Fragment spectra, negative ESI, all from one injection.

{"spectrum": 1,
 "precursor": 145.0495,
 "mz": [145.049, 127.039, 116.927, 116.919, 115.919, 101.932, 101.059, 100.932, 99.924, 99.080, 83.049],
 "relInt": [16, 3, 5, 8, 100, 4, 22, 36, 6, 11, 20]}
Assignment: Reads as inorganic or metal-containing ion. The spectrum may be mixed. Elutes at 31.3 min. Collision energy 21.5.

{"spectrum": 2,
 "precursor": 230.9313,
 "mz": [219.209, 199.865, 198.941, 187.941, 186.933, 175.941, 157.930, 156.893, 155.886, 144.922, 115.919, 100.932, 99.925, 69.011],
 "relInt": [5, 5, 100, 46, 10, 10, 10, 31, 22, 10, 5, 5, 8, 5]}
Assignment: Reads as inorganic or metal-containing ion. Elutes at 31.2 min. Collision energy 21.5.

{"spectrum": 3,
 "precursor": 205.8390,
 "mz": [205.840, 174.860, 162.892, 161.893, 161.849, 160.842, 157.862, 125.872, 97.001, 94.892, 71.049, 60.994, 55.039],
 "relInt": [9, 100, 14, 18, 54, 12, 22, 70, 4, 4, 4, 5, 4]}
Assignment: Reads as inorganic or metal-containing ion. Elutes at 31.3 min. Collision energy 21.5.

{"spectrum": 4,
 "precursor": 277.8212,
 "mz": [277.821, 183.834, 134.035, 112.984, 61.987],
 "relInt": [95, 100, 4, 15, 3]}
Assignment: Reads as inorganic or metal-containing ion. This scan alone may not settle the call. Elutes at 31.3 min. Collision energy 21.5.

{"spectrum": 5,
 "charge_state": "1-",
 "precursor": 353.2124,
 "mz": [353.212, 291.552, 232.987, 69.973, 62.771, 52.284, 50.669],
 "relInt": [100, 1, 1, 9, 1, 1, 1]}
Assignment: Tentative composition C23H29O3-. This scan alone may not settle the call. Elutes at 31.2 min. Collision energy 21.5.

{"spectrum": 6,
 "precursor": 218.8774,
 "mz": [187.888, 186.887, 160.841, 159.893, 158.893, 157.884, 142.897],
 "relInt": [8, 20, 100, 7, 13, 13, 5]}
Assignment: Reads as inorganic or metal-containing ion. The spectrum may be mixed. Elutes at 31.2 min. Collision energy 21.5.

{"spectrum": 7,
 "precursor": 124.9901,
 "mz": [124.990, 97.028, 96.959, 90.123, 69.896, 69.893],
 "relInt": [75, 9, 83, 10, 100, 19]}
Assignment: Reads as inorganic or metal-containing ion. Elutes at 31.3 min. Collision energy 21.5.

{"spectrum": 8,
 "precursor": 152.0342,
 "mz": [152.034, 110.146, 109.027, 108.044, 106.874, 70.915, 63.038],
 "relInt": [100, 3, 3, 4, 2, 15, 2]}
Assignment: Losses from the precursor: HNCO to 109.027, CO2 to 108.044. Formula: undetermined. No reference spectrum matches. Elutes at 31.3 min. Collision energy 21.5.

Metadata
Organism: Solanum lycopersicum
Acquired on: Thermo Q Exactive Plus Orbitrap
Method: C30 reversed phase, negative mode
Extract: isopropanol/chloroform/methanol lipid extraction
Strain: Moneymaker
Material: roots
Treatment: hypoxia (48 h waterlogging)
Sample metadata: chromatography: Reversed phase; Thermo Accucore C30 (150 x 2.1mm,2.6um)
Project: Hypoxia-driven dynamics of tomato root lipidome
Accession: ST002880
